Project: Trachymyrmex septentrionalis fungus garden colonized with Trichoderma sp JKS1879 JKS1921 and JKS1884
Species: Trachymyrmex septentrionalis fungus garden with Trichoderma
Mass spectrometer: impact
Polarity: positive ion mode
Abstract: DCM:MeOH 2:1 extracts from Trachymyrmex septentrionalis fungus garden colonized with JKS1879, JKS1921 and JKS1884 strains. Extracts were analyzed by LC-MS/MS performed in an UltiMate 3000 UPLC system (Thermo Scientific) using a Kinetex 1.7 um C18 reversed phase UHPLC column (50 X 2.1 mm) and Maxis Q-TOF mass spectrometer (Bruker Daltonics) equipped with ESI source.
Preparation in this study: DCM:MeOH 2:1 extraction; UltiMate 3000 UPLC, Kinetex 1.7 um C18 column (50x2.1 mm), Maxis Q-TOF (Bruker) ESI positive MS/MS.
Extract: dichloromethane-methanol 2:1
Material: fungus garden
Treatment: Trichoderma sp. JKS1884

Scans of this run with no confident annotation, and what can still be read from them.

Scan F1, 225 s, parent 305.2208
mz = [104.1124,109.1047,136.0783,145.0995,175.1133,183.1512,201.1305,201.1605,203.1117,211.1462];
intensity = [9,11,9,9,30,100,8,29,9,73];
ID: Ranked ion formulas (unconfirmed): C18H29N2O2+ (46% of fragment height). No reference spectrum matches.

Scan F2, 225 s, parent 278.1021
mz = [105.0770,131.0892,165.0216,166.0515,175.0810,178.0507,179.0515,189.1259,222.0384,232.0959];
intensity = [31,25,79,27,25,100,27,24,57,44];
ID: Ion C14H16NO5+, likely [M+H]+ of C14H15NO5; structure open.

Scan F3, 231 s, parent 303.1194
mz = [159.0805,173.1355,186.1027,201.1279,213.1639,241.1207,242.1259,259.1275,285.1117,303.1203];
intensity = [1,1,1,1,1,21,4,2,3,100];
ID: Ion formula probably C15H20NaO5+.
Peak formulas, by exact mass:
- 159.0805 = C11H11O+ loss of C4H9NaO4
- 201.1279 = C14H17O+ loss of CH3NaO4
- 241.1207 = C14H18NaO2+ loss of CH2O3
- 285.1117 = C15H18NaO4+ loss of H2O
- 303.1203 = precursor

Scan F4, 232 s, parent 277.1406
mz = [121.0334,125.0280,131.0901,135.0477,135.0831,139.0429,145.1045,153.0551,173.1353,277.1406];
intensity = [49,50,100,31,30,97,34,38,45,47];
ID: Ion formula probably C14H22NaO4+. Much of the strong signal is not assigned to this ion.

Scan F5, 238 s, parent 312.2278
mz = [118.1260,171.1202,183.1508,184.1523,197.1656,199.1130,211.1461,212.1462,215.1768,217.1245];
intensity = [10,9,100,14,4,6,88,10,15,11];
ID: Ion C16H30N3O3+, likely [M+H]+ of C16H29N3O3; structure open.
Possible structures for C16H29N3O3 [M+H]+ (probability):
- CCC(C)C(NC(=O)C1CCCN1)C(=O)NC(C=O)C(C)C 0.08
- CC(C)CC(NC(=O)C1CCCN1)C(=O)NC(C=O)C(C)C (in silico) 0.03
- something else 0.89
Peak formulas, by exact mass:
- 183.1508 = C10H19N2O+ loss of C6H11NO2
- 197.1656 = C11H21N2O+ loss of C5H9NO2
- 211.1461 = C11H19N2O2+ loss of C5H11NO
- 212.1462 = C15H18N+ loss of CH12N2O3
- 215.1768 = C11H23N2O2+ loss of C5H7NO

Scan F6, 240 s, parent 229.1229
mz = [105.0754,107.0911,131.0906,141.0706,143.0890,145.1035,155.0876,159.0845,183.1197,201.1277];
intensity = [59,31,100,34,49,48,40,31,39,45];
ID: Ion formula probably C15H17O2+. Much of the strong signal is not assigned to this ion.

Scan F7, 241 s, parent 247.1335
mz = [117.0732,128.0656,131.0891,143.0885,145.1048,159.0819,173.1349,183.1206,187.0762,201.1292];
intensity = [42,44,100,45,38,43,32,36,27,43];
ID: Ion formula probably C15H19O3+. This ion alone may not settle the call. Much of the strong signal is not assigned to this ion.

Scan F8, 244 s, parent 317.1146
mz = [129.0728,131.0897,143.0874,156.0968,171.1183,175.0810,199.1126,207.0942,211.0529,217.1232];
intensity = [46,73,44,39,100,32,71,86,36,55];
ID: [M+H]+ of C15H21ClO5; best candidate, uncertain: Heptelidic acid chlorohydrin, CC(C)C1CCC(O)(CCl)C2C(=O)OCC(C(=O)O)=CC12. Likely class: Prenol lipids.
Possible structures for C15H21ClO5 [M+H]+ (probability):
- Heptelidic acid chlorohydrin, CC(C)C1CCC(O)(CCl)C2C(=O)OCC(C(=O)O)=CC12 0.58
- Rhinomilisin I, CC(C(=O)O)C1CCC(O)(CCl)C2CCC(C(=O)O)=CC12 0.06
- something else 0.36
Peak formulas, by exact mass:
- 143.0874 = C11H11+ loss of C4H11ClO5
- 171.1183 = C13H15+ loss of C2H7ClO5
- 199.1126 = C14H15O+ loss of CH7ClO4
- 207.0942 = C13H16Cl+ loss of C2H6O5
- 211.0529 = C11H12ClO2+ loss of C4H10O3
- 217.1232 = C14H17O2+ loss of CH5ClO3

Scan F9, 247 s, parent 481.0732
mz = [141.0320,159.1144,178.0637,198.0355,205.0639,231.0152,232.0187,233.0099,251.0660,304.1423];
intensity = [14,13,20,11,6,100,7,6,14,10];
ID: Ion C20H21N2O8S2+, likely [M+H]+ of C20H20N2O8S2; structure open.
Possible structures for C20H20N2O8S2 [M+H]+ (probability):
- Gliovirin, COc1ccc(C2SSC34CC56OC5C=CC(O)C6ON3C(=O)C2NC4=O)c(O)c1OC 0.17
- COc1ccc(C2SC3NC(=O)C4(CC56OC5C=CC(O)C6ON4C3=O)S2)c(O)c1OC 0.06
- something else 0.77
Peak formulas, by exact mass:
- 178.0637 = C10H10O3+•
- 205.0639 = C7H13N2O3S+

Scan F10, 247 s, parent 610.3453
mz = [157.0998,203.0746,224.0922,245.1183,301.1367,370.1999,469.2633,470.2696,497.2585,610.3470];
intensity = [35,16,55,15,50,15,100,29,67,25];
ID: Likely CC(CC1OC(=O)CCNC(=O)C(C)N(C)C(=O)C(C(C)C)N(C)C(=O)C(C(C)C)NC(=O)C2CCCN2C1=O)C(=O)O or a close isomer (C29H47N5O9, [M+H]+).
Possible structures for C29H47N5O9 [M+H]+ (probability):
- CC(CC1OC(=O)CCNC(=O)C(C)N(C)C(=O)C(C(C)C)N(C)C(=O)C(C(C)C)NC(=O)C2CCCN2C1=O)C(=O)O 0.32
- something else 0.68
Peak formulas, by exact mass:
- 203.0746 = C15H9N+•
- 224.0922 = C11H14NO4+
- 245.1183 = C15H17O3+
- 370.1999 = C17H28N3O6+
- 497.2585 = C27H35N3O6+•
- 610.3470 = precursor

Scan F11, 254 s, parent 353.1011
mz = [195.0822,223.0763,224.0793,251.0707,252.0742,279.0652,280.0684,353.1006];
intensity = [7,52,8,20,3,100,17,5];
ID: Ion C20H17O6+, likely [M+H]+ of C20H16O6; structure open.
Peak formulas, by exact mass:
- 195.0822 = C14H11O+ loss of C6H6O5
- 223.0763 = C15H11O2+ loss of C5H6O4
- 251.0707 = C16H11O3+ loss of C4H6O3
- 279.0652 = C17H11O4+ loss of C3H6O2
- 353.1006 = precursor

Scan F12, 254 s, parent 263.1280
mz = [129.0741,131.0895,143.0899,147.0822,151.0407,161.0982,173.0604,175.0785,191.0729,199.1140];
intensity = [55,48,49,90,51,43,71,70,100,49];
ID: Ion C15H19O4+, likely [M+H]+ of C15H18O4; structure open. Much of the strong signal is not assigned to this ion.

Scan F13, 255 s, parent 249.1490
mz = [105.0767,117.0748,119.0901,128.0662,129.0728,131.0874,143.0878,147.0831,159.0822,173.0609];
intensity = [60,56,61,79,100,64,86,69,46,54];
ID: Ion C15H21O3+, likely [M+H]+ of C15H20O3; structure open. Much of the strong signal is not assigned to this ion.

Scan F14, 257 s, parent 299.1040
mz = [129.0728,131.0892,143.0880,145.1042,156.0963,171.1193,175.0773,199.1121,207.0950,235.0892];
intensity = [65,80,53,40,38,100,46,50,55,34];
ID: Ion formula probably C15H20ClO4+. This ion alone may not settle the call. Much of the strong signal is not assigned to this ion.

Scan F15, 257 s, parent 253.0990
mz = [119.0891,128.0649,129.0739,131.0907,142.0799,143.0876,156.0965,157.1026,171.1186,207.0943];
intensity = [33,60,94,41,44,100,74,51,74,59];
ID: Precursor loses CH2O2 to 207.0943. Ranked ion formulas (unconfirmed): C12H17N2O2S+ (64% of fragment height). If right, neutral C12H16N2O2S, [M+H]+. Assuming C12H17N2O2S+: main product ions: 157.1026 C12H13+, 143.0876 C11H11+, 129.0739 C7H13S+. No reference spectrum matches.

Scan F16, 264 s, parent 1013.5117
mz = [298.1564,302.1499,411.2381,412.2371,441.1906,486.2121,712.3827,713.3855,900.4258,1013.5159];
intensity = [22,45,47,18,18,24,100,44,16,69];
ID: No formula scored well. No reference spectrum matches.

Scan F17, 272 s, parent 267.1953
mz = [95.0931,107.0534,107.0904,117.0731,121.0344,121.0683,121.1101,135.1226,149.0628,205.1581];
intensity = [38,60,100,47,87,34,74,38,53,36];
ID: The ion is C16H27O3+. A better scan would help confirm this. Much of the strong signal is not assigned to this ion.

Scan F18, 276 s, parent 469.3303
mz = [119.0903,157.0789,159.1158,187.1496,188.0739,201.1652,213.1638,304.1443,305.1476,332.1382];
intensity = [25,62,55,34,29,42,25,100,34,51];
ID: Ion C30H45O4+, likely [M+H]+ of C30H44O4; structure open. Much of the strong signal is not assigned to this ion.

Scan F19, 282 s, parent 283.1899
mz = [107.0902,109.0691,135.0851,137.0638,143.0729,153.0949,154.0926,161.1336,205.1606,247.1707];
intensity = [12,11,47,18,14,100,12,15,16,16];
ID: The ion is C16H27O4+. Much of the strong signal is not assigned to this ion.

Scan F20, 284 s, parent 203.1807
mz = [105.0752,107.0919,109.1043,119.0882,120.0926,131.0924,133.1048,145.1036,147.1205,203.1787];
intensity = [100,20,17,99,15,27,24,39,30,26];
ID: Ion formula probably C15H23+. A better scan would help confirm this. Much of the strong signal is not assigned to this ion.

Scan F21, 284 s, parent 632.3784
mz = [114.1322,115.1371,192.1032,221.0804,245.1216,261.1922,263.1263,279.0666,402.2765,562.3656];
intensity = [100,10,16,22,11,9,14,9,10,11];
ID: Ion C36H50N5O5+, likely [M+H]+ of C36H49N5O5; structure open. Much of the strong signal is not assigned to this ion.

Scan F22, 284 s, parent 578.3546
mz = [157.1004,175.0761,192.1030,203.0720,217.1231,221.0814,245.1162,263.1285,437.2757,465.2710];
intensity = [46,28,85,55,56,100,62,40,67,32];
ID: Tentatively destruxin A, C=CCC1OC(=O)CCNC(=O)C(C)N(C)C(=O)C(C(C)C)N(C)C(=O)C(C(C)CC)NC(=O)C2CCCN2C1=O or a related isomer (C29H47N5O7, [M+H]+).
Peak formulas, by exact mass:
- 175.0761 = C11H11O2+
- 192.1030 = C11H14NO2+
- 203.0720 = C12H11O3+
- 217.1231 = C14H17O2+
- 221.0814 = C12H13O4+
- 245.1162 = C10H17N2O5+
- 437.2757 = C22H37N4O5+ loss of C7H11NO2
- 465.2710 = C23H37N4O6+ loss of C6H11NO

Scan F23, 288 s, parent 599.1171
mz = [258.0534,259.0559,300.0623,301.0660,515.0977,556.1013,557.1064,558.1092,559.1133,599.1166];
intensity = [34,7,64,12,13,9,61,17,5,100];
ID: Ion formula probably C32H23O12+.
Peak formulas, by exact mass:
- 258.0534 = C14H10O5+•
- 300.0623 = C16H12O6+•
- 515.0977 = C28H19O10+ loss of C4H4O2
- 556.1013 = C30H20O11+•
- 599.1166 = precursor

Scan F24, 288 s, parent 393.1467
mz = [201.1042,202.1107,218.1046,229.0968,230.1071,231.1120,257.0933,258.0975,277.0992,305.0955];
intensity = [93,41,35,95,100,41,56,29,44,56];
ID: Ranked ion formulas (unconfirmed): C19H25N2O5S+ (100% of fragment height). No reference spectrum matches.

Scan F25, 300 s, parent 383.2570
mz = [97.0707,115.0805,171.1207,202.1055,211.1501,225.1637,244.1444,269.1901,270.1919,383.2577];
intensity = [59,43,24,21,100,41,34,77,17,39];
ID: Ion formula probably C25H35O3+. A better scan would help confirm this.

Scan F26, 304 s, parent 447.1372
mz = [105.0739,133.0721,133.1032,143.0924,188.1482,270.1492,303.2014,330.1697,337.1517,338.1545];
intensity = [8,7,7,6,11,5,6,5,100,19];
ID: Fragments with one fitting formula: 143.0924 C5H11N4O+, 133.1032 C10H13+. No formula scored well. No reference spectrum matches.

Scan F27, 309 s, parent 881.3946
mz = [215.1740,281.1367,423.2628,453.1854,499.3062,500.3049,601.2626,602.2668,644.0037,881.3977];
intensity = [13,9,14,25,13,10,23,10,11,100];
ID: Ion formula probably C45H62NaO16+. This ion alone may not settle the call.
Peak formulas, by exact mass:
- 281.1367 = C13H22NaO5+
- 423.2628 = C20H39O9+
- 500.3049 = C35H41NaO+•
- 601.2626 = C30H42NaO11+
- 881.3977 = precursor

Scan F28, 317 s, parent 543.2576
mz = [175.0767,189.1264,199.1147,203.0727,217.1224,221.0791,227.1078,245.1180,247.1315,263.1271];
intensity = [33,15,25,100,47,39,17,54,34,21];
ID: Ion formula probably C30H39O9+.
Possible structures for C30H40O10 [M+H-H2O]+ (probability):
- aspergilloid A, CC(C)C1CCC2=C(C(=O)OC2)C1C=C(CO)C(=O)OCC1(O)CCC(C(C)C)C2C=C(C(=O)O)COC(=O)C21 0.06
- CC(C)C1CCC(O)(COC(=O)C2=CC3C(C(C)C)CCC4(CO4)C3C(=O)OC2)C2C(=O)OCC(C(=O)O)=CC12 0.04
- something else 0.90
Peak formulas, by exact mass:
- 175.0767 = C11H11O2+
- 203.0727 = C12H11O3+
- 217.1224 = C14H17O2+
- 227.1078 = C15H15O2+
- 245.1180 = C15H17O3+

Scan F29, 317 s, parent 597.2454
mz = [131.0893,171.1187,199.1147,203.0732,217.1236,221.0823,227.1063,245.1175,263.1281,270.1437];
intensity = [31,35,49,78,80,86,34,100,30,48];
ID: Ion formula probably C30H42ClO10+.
Possible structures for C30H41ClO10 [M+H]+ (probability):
- Rhinomilisin A, CC(C)C1CCC(O)(CCl)C2C(=O)OCC(C(=O)OCC3(O)CCC(C(C)C)C4C=C(C(=O)O)COC(=O)C43)=CC12 0.17
- something else 0.83
Peak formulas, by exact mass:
- 171.1187 = C13H15+
- 217.1236 = C14H17O2+
- 221.0823 = C12H13O4+
- 245.1175 = C15H17O3+
- 263.1281 = C15H19O4+
- 270.1437 = C21H18+•

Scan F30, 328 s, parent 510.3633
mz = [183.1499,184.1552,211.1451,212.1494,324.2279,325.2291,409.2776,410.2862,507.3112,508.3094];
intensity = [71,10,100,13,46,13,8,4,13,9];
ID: Ion formula probably C26H48N5O5+.
Peak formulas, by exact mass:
- 183.1499 = C10H19N2O+
- 211.1451 = C11H19N2O2+
